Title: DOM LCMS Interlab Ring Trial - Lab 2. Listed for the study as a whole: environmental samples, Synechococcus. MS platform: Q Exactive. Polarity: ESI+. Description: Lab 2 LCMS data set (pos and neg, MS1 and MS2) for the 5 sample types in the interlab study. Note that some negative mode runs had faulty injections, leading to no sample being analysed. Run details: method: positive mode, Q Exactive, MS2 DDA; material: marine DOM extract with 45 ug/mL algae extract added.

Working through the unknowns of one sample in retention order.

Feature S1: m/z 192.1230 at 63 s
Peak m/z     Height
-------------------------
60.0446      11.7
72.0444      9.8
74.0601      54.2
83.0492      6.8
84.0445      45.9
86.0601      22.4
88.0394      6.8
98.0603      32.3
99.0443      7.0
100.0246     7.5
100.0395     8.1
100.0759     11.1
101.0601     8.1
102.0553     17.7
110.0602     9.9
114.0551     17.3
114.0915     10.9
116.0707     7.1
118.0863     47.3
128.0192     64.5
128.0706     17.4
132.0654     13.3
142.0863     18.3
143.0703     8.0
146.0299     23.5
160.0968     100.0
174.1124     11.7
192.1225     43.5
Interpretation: Ion C8H18NO4+, likely [M+H]+ of C8H17NO4; structure open.
Peak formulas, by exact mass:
- 192.1225 = C8H18NO4+ precursor
- 174.1124 = C8H16NO3+ loss of H2O
- 160.0968 = C7H14NO3+ loss of CH4O
- 143.0703 = C7H11O3+ loss of CH7NO
- 142.0863 = C7H12NO2+ loss of CH6O2
- 132.0654 = C5H10NO3+ loss of C3H8O
- 128.0706 = C6H10NO2+ loss of C2H8O2
- 118.0863 = C5H12NO2+ loss of C3H6O2
- 116.0707 = C5H10NO2+ loss of C3H8O2
- 114.0915 = C6H12NO+ loss of C2H6O3
- 114.0551 = C5H8NO2+ loss of C3H10O2
- 110.0602 = C6H8NO+ loss of C2H10O3
- 102.0553 = C4H8NO2+ loss of C4H10O2
- 101.0601 = C5H9O2+ loss of C3H9NO2
- 100.0759 = C5H10NO+ loss of C3H8O3
- 100.0395 = C4H6NO2+ loss of C4H12O2
- 99.0443 = C5H7O2+ loss of C3H11NO2
- 98.0603 = C5H8NO+ loss of C3H10O3
- 88.0394 = C3H6NO2+
- 86.0601 = C4H8NO+
- 84.0445 = C4H6NO+
- 83.0492 = C5H7O+
- 74.0601 = C3H8NO+
- 72.0444 = C3H6NO+
- 60.0446 = C2H6NO+

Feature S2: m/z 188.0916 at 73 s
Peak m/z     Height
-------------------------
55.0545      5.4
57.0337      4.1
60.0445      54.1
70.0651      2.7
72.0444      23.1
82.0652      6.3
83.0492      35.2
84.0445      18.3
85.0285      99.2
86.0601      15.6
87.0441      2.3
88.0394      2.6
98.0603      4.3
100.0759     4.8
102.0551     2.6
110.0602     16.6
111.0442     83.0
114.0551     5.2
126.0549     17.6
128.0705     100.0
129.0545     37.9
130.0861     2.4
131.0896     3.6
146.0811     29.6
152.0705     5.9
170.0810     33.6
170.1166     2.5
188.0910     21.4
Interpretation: Ion formula C8H14NO4+; adduct and structure open. Class: Organooxygen compounds. A better scan would help confirm this.
Peak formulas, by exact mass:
- 188.0910 = C8H14NO4+ precursor
- 170.0810 = C8H12NO3+ loss of H2O
- 152.0705 = C8H10NO2+ loss of 2 H2O
- 146.0811 = C6H12NO3+ loss of C2H2O
- 129.0545 = C6H9O3+ loss of C2H5NO
- 128.0705 = C6H10NO2+ loss of C2H4O2
- 126.0549 = C6H8NO2+ loss of C2H6O2
- 114.0551 = C5H8NO2+ loss of C3H6O2
- 111.0442 = C6H7O2+ loss of C2H7NO2
- 110.0602 = C6H8NO+ loss of C2H6O3
- 100.0759 = C5H10NO+ loss of C3H4O3
- 98.0603 = C5H8NO+ loss of C3H6O3
- 86.0601 = C4H8NO+
- 85.0285 = C4H5O2+
- 84.0445 = C4H6NO+
- 83.0492 = C5H7O+
- 82.0652 = C5H8N+
- 72.0444 = C3H6NO+
- 60.0445 = C2H6NO+
- 57.0337 = C3H5O+
- 55.0545 = C4H7+

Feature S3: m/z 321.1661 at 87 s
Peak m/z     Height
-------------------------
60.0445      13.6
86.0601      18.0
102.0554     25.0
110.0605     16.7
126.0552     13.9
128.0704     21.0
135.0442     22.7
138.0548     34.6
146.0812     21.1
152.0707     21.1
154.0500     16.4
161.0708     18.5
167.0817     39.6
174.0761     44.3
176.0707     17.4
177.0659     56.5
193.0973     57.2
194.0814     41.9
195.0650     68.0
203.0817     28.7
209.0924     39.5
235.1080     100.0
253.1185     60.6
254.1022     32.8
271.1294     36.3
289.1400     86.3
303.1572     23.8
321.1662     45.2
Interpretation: Ion C13H25N2O7+, likely [M+H]+ of C13H24N2O7; structure open.
Peak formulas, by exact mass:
- 321.1662 = C13H25N2O7+ precursor
- 289.1400 = C12H21N2O6+ loss of CH4O
- 271.1294 = C12H19N2O5+ loss of CH6O2
- 254.1022 = C12H16NO5+ loss of CH9NO2
- 253.1185 = C12H17N2O4+ loss of CH8O3
- 235.1080 = C12H15N2O3+ loss of CH10O4
- 209.0924 = C10H13N2O3+
- 203.0817 = C11H11N2O2+
- 195.0650 = C10H11O4+
- 194.0814 = C10H12NO3+
- 193.0973 = C10H13N2O2+
- 176.0707 = C10H10NO2+
- 174.0761 = C7H12NO4+
- 167.0817 = C8H11N2O2+
- 161.0708 = C9H9N2O+
- 154.0500 = C7H8NO3+
- 152.0707 = C8H10NO2+
- 146.0812 = C6H12NO3+
- 138.0548 = C7H8NO2+
- 135.0442 = C8H7O2+
- 128.0704 = C6H10NO2+
- 126.0552 = C6H8NO2+
- 110.0605 = C6H8NO+
- 102.0554 = C4H8NO2+
- 86.0601 = C4H8NO+
- 60.0445 = C2H6NO+

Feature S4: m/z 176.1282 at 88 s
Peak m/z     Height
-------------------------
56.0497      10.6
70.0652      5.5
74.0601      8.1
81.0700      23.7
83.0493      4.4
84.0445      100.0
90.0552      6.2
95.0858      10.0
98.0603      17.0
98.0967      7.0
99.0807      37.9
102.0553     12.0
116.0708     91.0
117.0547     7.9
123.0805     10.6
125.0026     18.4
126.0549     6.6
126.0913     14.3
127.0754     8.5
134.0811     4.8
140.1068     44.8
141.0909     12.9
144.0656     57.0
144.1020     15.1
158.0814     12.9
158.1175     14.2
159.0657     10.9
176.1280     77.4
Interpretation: Ion C8H18NO3+, likely [M+H]+ of C8H17NO3; structure open.
Peak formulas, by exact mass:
- 176.1280 = C8H18NO3+ precursor
- 158.1175 = C8H16NO2+ loss of H2O
- 144.1020 = C7H14NO2+ loss of CH4O
- 141.0909 = C8H13O2+ loss of H2O + NH3
- 140.1068 = C8H14NO+ loss of 2 H2O
- 134.0811 = C5H12NO3+ loss of C3H6
- 127.0754 = C7H11O2+ loss of CH7NO
- 126.0913 = C7H12NO+ loss of CH6O2
- 117.0547 = C5H9O3+ loss of C3H9N
- 116.0708 = C5H10NO2+ loss of C3H8O
- 102.0553 = C4H8NO2+ loss of C4H10O
- 99.0807 = C6H11O+ loss of C2H7NO2
- 98.0967 = C6H12N+ loss of C2H6O3
- 98.0603 = C5H8NO+ loss of C3H10O2
- 95.0858 = C7H11+ loss of CH7NO3
- 90.0552 = C3H8NO2+ loss of C5H10O
- 84.0445 = C4H6NO+ loss of C4H12O2
- 83.0493 = C5H7O+ loss of C3H11NO2
- 81.0700 = C6H9+ loss of C2H9NO3
- 74.0601 = C3H8NO+
- 70.0652 = C4H8N+
- 56.0497 = C3H6N+

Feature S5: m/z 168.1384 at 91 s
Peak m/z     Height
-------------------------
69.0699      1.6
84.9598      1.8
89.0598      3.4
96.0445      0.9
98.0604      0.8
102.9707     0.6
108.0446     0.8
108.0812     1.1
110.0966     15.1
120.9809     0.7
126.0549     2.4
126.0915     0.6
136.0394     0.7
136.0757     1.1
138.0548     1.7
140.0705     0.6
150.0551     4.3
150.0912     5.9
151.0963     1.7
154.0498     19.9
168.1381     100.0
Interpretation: Best ion formula, uncertain: C10H18NO+.

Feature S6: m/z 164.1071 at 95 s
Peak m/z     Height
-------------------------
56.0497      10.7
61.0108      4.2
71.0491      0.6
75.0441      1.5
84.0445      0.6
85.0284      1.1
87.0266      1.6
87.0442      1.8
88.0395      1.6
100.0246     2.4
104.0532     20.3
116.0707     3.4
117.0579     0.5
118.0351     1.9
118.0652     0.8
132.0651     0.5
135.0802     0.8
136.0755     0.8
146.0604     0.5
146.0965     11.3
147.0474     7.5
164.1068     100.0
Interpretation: Ion C10H14NO+, likely [M+H]+ of C10H13NO; structure open.

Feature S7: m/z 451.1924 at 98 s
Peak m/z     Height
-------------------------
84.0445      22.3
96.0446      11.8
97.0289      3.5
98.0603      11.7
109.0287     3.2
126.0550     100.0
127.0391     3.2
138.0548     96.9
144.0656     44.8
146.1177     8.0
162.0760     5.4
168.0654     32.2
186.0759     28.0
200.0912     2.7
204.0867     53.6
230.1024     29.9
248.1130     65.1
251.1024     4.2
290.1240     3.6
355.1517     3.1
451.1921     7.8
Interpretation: Best ion formula, uncertain: C18H31N2O11+.
Peak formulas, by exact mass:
- 451.1921 = C18H31N2O11+ precursor
- 248.1130 = C10H18NO6+
- 230.1024 = C10H16NO5+
- 204.0867 = C8H14NO5+
- 186.0759 = C8H12NO4+
- 168.0654 = C8H10NO3+
- 162.0760 = C6H12NO4+
- 146.1177 = C7H16NO2+
- 144.0656 = C6H10NO3+
- 138.0548 = C7H8NO2+
- 126.0550 = C6H8NO2+
- 98.0603 = C5H8NO+
- 96.0446 = C5H6NO+
- 84.0445 = C4H6NO+

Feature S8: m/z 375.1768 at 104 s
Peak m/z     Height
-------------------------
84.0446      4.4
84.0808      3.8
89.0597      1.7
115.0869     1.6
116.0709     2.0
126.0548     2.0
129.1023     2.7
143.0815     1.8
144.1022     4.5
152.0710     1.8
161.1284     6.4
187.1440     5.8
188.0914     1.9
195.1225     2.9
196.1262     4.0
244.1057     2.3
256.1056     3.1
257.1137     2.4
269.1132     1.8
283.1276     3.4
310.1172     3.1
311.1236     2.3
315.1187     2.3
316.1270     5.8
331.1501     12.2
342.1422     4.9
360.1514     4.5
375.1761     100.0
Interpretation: Ion C16H27N2O8+, likely [M+H]+ of C16H26N2O8; structure open. A better scan would help confirm this.
Peak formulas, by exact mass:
- 375.1761 = C16H27N2O8+ precursor
- 360.1514 = C15H24N2O8+•
- 342.1422 = C15H22N2O7+•
- 331.1501 = C14H23N2O7+ loss of C2H4O
- 316.1270 = C13H20N2O7+•
- 315.1187 = C13H19N2O7+ loss of C3H8O
- 311.1236 = C14H19N2O6+ loss of C2H8O2
- 310.1172 = C14H18N2O6+•
- 269.1132 = C12H17N2O5+
- 257.1137 = C11H17N2O5+
- 256.1056 = C11H16N2O5+•
- 244.1057 = C10H16N2O5+•
- 195.1225 = C8H19O5+
- 188.0914 = C8H14NO4+
- 187.1440 = C9H19N2O2+
- 161.1284 = C7H17N2O2+
- 152.0710 = C8H10NO2+
- 144.1022 = C7H14NO2+
- 143.0815 = C6H11N2O2+
- 129.1023 = C6H13N2O+
- 126.0548 = C6H8NO2+
- 116.0709 = C5H10NO2+
- 115.0869 = C5H11N2O+
- 89.0597 = C4H9O2+
- 84.0808 = C5H10N+
- 84.0446 = C4H6NO+

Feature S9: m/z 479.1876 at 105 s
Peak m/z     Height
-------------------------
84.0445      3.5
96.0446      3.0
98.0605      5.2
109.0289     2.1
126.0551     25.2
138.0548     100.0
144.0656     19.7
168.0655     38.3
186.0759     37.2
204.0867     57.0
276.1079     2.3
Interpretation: Likely (NAG)(NAM)-None, CC(=O)NC1C(OC2C(CO)OC(O)C(NC(C)=O)C2OC(C)C(=O)O)OC(CO)C(O)C1O or a close isomer (C19H32N2O13, [M+H-H2O]+). Class: Organooxygen compounds.
Peak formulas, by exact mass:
- 204.0867 = C8H14NO5+
- 186.0759 = C8H12NO4+
- 168.0655 = C8H10NO3+
- 144.0656 = C6H10NO3+
- 138.0548 = C7H8NO2+
- 126.0551 = C6H8NO2+
- 98.0605 = C5H8NO+
Structure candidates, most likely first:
- (NAG)(NAM)-None, CC(=O)NC1C(OC2C(CO)OC(O)C(NC(C)=O)C2OC(C)C(=O)O)OC(CO)C(O)C1O as [M+H-H2O]+ (0.48)
- (NAG)(anNAM)-None, CC(=O)NC1C(OC2C3COC(O3)C(NC(C)=O)C2OC(C)C(=O)O)OC(CO)C(O)C1O as [M+H]+ (0.07)
- beta-MurNAc-(1->4)-GlcpNAc, CC(=O)NC1C(O)OC(CO)C(OC2OC(CO)C(O)C(OC(C)C(=O)O)C2NC(C)=O)C1O as [M+H-H2O]+ (0.07)
- CC(=O)NC1C(OC(=O)C(C)OC2C(O)C(CO)OC(O)C2NC(C)=O)OC(CO)C(O)C1O as [M+H-H2O]+ (0.03)
- none of these (0.35)

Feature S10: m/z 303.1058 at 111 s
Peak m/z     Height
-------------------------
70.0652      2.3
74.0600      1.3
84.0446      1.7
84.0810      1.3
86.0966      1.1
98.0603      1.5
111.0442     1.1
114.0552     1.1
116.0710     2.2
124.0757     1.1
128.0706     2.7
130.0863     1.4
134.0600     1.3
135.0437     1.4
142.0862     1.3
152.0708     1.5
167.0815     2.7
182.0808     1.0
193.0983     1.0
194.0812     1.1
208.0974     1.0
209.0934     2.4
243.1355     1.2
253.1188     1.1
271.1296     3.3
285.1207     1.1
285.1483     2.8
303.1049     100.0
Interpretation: Low-mass fragments fit 167.0815 C8H11N2O2+, 152.0708 C8H10NO2+, 142.0862 C7H12NO2+, 130.0863 C6H12NO2+, 128.0706 C6H10NO2+, 124.0757 C7H10NO+, 116.0710 C5H10NO2+, 114.0552 C5H8NO2+, 111.0442 C6H7O2+, 98.0603 C5H8NO+, 86.0966 C5H12N+, 84.0810 C5H10N+, 84.0446 C4H6NO+, 74.0600 C3H8NO+, 70.0652 C4H8N+. Possible markers: 86.0966 (leucine or isoleucine immonium), 84.0810 (lysine or pipecolate immonium), 84.0446 (glutamate or glutamine fragment).

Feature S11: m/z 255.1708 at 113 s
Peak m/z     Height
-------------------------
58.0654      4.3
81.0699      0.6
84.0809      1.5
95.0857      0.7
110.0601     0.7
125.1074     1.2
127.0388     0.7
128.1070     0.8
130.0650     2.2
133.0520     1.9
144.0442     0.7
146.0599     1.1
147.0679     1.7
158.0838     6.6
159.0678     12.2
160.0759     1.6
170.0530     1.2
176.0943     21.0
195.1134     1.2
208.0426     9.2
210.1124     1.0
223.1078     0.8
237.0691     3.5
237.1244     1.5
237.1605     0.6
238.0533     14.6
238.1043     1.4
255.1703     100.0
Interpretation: Low-mass fragments fit 125.1074 C7H13N2+, 84.0809 C5H10N+, 58.0654 C3H8N+.

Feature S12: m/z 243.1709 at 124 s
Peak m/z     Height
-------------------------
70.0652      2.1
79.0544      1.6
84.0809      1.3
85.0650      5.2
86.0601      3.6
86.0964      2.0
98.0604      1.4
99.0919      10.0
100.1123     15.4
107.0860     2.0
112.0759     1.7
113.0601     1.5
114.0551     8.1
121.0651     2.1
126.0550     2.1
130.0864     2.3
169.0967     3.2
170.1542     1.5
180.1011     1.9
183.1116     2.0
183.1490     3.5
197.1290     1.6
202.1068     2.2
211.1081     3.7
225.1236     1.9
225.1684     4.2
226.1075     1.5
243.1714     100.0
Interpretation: Best ion formula, uncertain: C12H23N2O3+. May be an in-source fragment.
Peak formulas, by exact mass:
- 243.1714 = C12H23N2O3+ precursor
- 197.1290 = C10H17N2O2+ loss of C2H6O
- 183.1490 = C10H19N2O+ loss of C2H4O2
- 180.1011 = C10H14NO2+ loss of C2H9NO
- 170.1542 = C10H20NO+ loss of C2H3NO2
- 169.0967 = C8H13N2O2+ loss of C4H10O
- 130.0864 = C6H12NO2+
- 126.0550 = C6H8NO2+
- 121.0651 = C8H9O+
- 114.0551 = C5H8NO2+
- 113.0601 = C6H9O2+
- 112.0759 = C6H10NO+
- 107.0860 = C8H11+
- 100.1123 = C6H14N+
- 99.0919 = C5H11N2+
- 98.0604 = C5H8NO+
- 86.0964 = C5H12N+
- 86.0601 = C4H8NO+
- 85.0650 = C5H9O+
- 84.0809 = C5H10N+
- 79.0544 = C6H7+
- 70.0652 = C4H8N+

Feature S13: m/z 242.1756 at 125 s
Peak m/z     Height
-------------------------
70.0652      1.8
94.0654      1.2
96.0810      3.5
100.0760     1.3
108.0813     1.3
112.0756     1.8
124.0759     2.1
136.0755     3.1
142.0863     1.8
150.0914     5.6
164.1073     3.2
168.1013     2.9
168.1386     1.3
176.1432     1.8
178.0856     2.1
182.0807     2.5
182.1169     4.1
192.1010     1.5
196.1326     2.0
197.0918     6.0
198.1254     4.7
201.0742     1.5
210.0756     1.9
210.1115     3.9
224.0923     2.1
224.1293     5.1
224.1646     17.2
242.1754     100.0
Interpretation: Ion C13H24NO3+, likely [M+H]+ of C13H23NO3; structure open.
Peak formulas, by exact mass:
- 242.1754 = C13H24NO3+ precursor
- 224.1646 = C13H22NO2+ loss of H2O
- 196.1326 = C11H18NO2+ loss of C2H6O
- 182.1169 = C10H16NO2+ loss of C3H8O
- 176.1432 = C12H18N+ loss of CH6O3
- 168.1386 = C10H18NO+ loss of C3H6O2
- 168.1013 = C9H14NO2+ loss of C4H10O
- 164.1073 = C10H14NO+ loss of C3H10O2
- 142.0863 = C7H12NO2+
- 124.0759 = C7H10NO+
- 112.0756 = C6H10NO+
- 108.0813 = C7H10N+
- 100.0760 = C5H10NO+
- 96.0810 = C6H10N+
- 94.0654 = C6H8N+
- 70.0652 = C4H8N+

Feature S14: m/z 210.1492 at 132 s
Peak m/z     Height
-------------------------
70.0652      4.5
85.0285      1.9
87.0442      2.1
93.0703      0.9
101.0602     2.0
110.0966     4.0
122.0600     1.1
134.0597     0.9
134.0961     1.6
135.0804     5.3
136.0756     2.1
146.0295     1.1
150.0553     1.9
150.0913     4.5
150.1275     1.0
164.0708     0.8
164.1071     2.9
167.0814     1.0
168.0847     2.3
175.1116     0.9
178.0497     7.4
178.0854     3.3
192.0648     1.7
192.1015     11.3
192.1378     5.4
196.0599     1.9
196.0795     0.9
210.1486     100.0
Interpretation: Ion C12H20NO2+, likely [M+H]+ of C12H19NO2; structure open.
Peak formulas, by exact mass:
- 210.1486 = C12H20NO2+ precursor
- 192.1378 = C12H18NO+ loss of H2O
- 175.1116 = C12H15O+ loss of H2O + NH3
- 164.1071 = C10H14NO+ loss of C2H6O
- 150.1275 = C10H16N+ loss of C2H4O2
- 150.0913 = C9H12NO+ loss of C3H8O
- 136.0756 = C8H10NO+ loss of C4H10O
- 135.0804 = C9H11O+ loss of C3H9NO
- 134.0961 = C9H12N+ loss of C3H8O2
- 122.0600 = C7H8NO+ loss of C5H12O
- 110.0966 = C7H12N+
- 101.0602 = C5H9O2+
- 93.0703 = C7H9+
- 87.0442 = C4H7O2+
- 85.0285 = C4H5O2+
- 70.0652 = C4H8N+

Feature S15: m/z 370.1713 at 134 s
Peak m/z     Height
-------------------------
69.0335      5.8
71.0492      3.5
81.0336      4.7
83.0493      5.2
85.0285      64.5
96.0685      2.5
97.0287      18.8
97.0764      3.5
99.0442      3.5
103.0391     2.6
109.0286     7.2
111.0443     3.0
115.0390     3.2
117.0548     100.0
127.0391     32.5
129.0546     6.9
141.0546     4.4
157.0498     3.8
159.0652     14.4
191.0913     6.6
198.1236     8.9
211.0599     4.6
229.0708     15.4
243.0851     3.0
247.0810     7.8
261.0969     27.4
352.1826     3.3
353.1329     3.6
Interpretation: Best ion formula, uncertain: C14H28NO10+.
Peak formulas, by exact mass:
- 261.0969 = C11H17O7+
- 191.0913 = C8H15O5+
- 159.0652 = C7H11O4+
- 141.0546 = C7H9O3+
- 129.0546 = C6H9O3+
- 127.0391 = C6H7O3+
- 117.0548 = C5H9O3+
- 109.0286 = C6H5O2+
- 97.0287 = C5H5O2+
- 85.0285 = C4H5O2+
- 83.0493 = C5H7O+
- 81.0336 = C5H5O+
- 69.0335 = C4H5O+

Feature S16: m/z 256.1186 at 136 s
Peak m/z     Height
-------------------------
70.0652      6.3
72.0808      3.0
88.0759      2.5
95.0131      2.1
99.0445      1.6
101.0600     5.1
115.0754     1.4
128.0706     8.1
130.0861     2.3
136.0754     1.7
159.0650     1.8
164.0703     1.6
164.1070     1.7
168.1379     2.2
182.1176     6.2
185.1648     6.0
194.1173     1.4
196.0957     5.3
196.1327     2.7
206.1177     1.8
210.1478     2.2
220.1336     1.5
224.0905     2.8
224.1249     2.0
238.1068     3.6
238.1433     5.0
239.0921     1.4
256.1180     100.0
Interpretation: Best ion formula, uncertain: C12H18NO5+.
Peak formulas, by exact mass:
- 256.1180 = C12H18NO5+ precursor
- 239.0921 = C12H15O5+ loss of NH3
- 238.1068 = C12H16NO4+ loss of H2O
- 194.1173 = C11H16NO2+ loss of CH2O3
- 182.1176 = C10H16NO2+ loss of C2H2O3
- 168.1379 = C10H18NO+ loss of C2O4
- 164.1070 = C10H14NO+ loss of C2H4O4
- 164.0703 = C9H10NO2+ loss of C3H8O3
- 159.0650 = C7H11O4+ loss of C5H7NO
- 136.0754 = C8H10NO+
- 130.0861 = C6H12NO2+
- 128.0706 = C6H10NO2+
- 115.0754 = C6H11O2+
- 101.0600 = C5H9O2+
- 99.0445 = C5H7O2+
- 95.0131 = C5H3O2+
- 88.0759 = C4H10NO+
- 72.0808 = C4H10N+
- 70.0652 = C4H8N+

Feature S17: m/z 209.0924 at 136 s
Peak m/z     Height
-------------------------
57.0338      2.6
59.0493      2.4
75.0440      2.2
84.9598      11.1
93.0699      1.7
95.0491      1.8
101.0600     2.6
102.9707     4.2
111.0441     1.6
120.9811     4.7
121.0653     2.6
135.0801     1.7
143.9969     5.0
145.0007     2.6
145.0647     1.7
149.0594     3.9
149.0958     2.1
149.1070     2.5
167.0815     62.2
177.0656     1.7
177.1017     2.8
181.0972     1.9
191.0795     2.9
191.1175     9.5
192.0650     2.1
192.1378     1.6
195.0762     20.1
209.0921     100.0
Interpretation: Ion C10H13N2O3+, likely [M+H]+ of C10H12N2O3; structure open.
Peak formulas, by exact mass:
- 209.0921 = C10H13N2O3+ precursor
- 195.0762 = C9H11N2O3+ loss of CH2
- 167.0815 = C8H11N2O2+ loss of C2H2O
- 149.0594 = C9H9O2+ loss of CH4N2O
- 121.0653 = C8H9O+ loss of C2H4N2O2
- 101.0600 = C5H9O2+
- 57.0338 = C3H5O+

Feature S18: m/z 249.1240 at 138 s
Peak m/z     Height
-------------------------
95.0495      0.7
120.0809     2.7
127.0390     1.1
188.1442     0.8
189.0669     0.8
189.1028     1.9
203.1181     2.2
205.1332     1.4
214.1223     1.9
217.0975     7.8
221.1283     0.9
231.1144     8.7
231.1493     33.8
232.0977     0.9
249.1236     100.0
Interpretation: Ion formula C13H17N2O3+; adduct and structure open.

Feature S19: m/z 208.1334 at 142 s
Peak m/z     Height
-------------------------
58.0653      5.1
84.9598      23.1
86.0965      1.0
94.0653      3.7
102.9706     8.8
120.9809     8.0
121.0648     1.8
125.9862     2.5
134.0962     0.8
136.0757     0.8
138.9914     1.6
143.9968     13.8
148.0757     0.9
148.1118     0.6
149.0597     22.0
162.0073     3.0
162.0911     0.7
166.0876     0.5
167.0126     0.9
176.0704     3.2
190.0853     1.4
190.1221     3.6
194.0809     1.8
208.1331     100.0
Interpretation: Ion formula C12H18NO2+; adduct and structure open. Another ion of the same compound would help confirm this.
